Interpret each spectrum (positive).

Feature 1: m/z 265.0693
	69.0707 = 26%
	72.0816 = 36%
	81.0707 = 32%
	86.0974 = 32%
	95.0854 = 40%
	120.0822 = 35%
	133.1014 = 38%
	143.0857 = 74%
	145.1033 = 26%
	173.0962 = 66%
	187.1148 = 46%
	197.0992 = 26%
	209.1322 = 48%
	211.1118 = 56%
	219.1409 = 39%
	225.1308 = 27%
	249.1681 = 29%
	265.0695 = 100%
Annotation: Composition C12H10N4NaO2+; not identified further. Another ion of the same compound would help confirm this. Much of the strong signal is not assigned to this ion. Elutes at 2.8 min.

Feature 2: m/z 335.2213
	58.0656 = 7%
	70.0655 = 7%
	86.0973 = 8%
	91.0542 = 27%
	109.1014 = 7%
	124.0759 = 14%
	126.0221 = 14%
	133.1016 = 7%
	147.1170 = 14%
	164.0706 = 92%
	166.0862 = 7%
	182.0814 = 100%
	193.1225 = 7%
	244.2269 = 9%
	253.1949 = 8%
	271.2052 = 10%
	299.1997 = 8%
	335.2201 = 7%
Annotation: Composition C20H31O4+; not identified further. A better scan would help confirm this. Much of the strong signal is not assigned to this ion. Elutes at 2.9 min.

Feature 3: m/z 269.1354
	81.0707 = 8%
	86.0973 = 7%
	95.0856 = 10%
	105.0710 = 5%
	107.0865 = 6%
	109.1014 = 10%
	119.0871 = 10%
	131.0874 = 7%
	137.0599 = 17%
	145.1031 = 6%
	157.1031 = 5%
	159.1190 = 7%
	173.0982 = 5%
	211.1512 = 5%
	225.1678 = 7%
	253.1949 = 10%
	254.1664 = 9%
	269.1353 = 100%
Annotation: By mass alone: 109.1014 C8H13+, 95.0856 C7H11+, 81.0707 C6H9+. Elutes at 2.9 min.

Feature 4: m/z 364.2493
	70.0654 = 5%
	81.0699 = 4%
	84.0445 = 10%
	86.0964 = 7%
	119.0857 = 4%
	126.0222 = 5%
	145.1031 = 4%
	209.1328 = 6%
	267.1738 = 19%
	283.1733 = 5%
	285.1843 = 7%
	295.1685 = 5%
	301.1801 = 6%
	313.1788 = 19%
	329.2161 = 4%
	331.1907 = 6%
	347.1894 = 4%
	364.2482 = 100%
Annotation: By mass alone: 86.0964 C5H12N+, 84.0445 C4H6NO+, 70.0654 C4H8N+. Commonly read as 86.0964 (leucine or isoleucine immonium), 84.0445 (glutamate or glutamine fragment), 70.0654 (proline immonium), though other structures fit. Elutes at 2.9 min.

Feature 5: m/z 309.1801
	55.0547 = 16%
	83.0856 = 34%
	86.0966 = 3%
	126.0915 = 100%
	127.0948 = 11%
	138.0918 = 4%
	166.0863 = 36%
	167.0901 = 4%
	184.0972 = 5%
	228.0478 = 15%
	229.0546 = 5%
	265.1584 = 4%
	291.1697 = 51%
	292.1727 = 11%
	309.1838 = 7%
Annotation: Tentative composition C19H26NaO2+. Another ion of the same compound would help confirm this. Much of the strong signal is not assigned to this ion. Elutes at 2.8 min.

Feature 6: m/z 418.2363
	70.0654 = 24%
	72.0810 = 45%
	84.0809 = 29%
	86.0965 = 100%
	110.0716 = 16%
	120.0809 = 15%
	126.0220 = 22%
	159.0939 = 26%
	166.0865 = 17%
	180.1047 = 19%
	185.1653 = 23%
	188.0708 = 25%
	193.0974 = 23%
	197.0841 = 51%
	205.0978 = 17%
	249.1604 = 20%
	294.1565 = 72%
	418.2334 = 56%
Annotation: By mass alone: 86.0965 C5H12N+, 84.0809 C5H10N+, 72.0810 C4H10N+. Commonly read as 86.0965 (leucine or isoleucine immonium), 84.0809 (lysine or pipecolate immonium), though other structures fit. Elutes at 2.8 min.

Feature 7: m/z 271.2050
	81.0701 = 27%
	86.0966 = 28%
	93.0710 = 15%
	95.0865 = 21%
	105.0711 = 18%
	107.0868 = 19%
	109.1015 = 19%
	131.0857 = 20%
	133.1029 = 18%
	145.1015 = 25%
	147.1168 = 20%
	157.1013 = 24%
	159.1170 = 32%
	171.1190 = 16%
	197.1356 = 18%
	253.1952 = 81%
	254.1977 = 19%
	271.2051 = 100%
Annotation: Losses from the precursor: H2O to 253.1952. By mass alone: 159.1170 C12H15+, 145.1015 C11H13+, 81.0701 C6H9+. Elutes at 2.8 min.

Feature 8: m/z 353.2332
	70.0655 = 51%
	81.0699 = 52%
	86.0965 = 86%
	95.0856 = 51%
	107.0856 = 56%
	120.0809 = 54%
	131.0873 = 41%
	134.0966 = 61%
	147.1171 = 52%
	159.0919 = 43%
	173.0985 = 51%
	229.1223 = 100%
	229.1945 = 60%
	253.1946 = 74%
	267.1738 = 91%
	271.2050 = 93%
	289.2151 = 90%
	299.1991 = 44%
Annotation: Candidate ion formulas, none certain: C21H29N4O+ (87% of fragment height). By mass alone: 134.0966 C9H12N+, 107.0856 C8H11+, 86.0965 C5H12N+. Commonly read as 86.0965 (leucine or isoleucine immonium), though other structures fit. Elutes at 2.8 min.

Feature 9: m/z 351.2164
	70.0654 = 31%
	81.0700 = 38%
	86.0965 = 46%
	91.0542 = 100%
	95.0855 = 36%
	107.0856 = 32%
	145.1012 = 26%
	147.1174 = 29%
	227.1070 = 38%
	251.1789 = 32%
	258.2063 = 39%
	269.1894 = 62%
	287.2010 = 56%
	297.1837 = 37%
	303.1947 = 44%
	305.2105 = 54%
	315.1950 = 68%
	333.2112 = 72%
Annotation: Losses from the precursor: 2 H2O to 315.1950, CH2O2 to 305.2105, 3 H2O to 297.1837, CH2O2 + H2O to 287.2010. By mass alone: 91.0542 C7H7+, 86.0965 C5H12N+, 81.0700 C6H9+. Commonly read as 91.0542 (benzyl or tropylium), 86.0965 (leucine or isoleucine immonium), though other structures fit. Elutes at 2.9 min.

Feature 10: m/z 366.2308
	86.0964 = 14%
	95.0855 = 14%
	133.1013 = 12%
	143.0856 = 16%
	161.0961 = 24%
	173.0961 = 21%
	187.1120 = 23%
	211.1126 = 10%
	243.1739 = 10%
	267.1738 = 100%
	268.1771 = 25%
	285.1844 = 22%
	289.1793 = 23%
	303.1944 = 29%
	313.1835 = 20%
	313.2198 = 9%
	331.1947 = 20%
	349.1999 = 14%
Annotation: Losses from the precursor: H2O + NH3 to 331.1947. By mass alone: 143.0856 C11H11+, 95.0855 C7H11+, 86.0964 C5H12N+. Elutes at 2.8 min.

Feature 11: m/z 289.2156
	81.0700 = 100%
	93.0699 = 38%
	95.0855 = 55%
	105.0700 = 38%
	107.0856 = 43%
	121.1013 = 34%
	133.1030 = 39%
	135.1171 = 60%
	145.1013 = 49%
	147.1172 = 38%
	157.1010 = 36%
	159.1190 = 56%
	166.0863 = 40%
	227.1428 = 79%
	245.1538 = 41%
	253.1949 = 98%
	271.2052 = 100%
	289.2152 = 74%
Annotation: Losses from the precursor: H2O to 271.2052, 2 H2O to 253.1949. By mass alone: 135.1171 C10H15+, 95.0855 C7H11+, 81.0700 C6H9+. Elutes at 2.8 min.

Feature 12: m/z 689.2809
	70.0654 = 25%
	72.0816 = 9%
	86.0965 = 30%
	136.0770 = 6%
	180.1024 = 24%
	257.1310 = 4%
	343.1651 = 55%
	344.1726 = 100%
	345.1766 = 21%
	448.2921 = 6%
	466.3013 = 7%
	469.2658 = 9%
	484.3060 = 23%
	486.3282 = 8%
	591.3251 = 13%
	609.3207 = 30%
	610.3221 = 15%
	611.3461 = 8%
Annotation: By mass alone: 86.0965 C5H12N+, 72.0816 C4H10N+, 70.0654 C4H8N+. Commonly read as 86.0965 (leucine or isoleucine immonium), 70.0654 (proline immonium), though other structures fit. Elutes at 2.9 min.

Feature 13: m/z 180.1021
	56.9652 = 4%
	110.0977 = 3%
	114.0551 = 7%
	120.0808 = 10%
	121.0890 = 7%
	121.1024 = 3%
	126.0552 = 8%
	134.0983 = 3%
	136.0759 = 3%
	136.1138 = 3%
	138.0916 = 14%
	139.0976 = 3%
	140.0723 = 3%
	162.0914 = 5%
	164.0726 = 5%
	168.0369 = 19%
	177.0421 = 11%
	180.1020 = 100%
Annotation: Composition C10H14NO2+; not identified further. A better scan would help confirm this. Elutes at 2.8 min.

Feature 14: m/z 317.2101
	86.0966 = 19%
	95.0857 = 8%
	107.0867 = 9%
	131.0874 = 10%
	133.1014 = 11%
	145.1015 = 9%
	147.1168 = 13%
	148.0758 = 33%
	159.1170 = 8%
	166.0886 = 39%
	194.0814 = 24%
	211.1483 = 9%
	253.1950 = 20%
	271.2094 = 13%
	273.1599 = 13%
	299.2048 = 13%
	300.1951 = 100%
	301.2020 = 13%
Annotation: Losses from the precursor: CH2O2 + H2O to 253.1950. By mass alone: 147.1168 C11H15+, 133.1014 C10H13+, 86.0966 C5H12N+. Commonly read as 86.0966 (leucine or isoleucine immonium), though other structures fit. Elutes at 2.8 min.

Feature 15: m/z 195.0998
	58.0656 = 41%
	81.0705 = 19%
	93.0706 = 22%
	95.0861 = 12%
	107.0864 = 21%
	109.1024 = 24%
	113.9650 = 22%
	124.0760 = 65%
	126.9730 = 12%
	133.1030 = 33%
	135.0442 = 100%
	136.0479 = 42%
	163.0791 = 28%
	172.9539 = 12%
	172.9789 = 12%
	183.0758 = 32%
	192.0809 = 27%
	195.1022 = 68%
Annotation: Tentative composition C9H16NaO3+. Another ion of the same compound would help confirm this. Elutes at 2.8 min.

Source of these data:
Organism or sample type: Mus musculus
Instrument: Q-Exactive
Preparation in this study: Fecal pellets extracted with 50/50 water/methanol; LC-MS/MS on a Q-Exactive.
This injection: setting: On counter; latitude and longitude as deposited: 32.84 N, 117.26 W; cage: 3; extract: 50/50 water/methanol; treatment: room air control; material: feces; genotype: LDLR knockout; time: collection 9; dose: 8 weeks; medium: high-fat diet
Title: Mouse Fecal Metabolites
